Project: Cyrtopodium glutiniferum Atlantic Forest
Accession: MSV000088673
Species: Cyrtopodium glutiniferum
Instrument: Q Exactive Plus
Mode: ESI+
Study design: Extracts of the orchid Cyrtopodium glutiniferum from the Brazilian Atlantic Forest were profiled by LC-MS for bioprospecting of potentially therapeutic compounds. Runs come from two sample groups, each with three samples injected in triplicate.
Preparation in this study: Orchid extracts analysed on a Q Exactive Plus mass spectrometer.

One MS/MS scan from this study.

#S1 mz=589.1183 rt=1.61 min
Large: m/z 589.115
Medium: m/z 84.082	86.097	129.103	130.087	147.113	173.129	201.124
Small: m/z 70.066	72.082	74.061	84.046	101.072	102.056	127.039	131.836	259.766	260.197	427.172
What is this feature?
Low-mass fragments fit 130.087 C6H12NO2+, 129.103 C6H13N2O+, 102.056 C4H8NO2+, 101.072 C4H9N2O+, 86.097 C5H12N+, 84.082 C5H10N+, 74.061 C3H8NO+, 72.082 C4H10N+, 70.066 C4H8N+. Often a marker: 86.097 (leucine or isoleucine immonium), 84.082 (lysine or pipecolate immonium); isomers are possible.
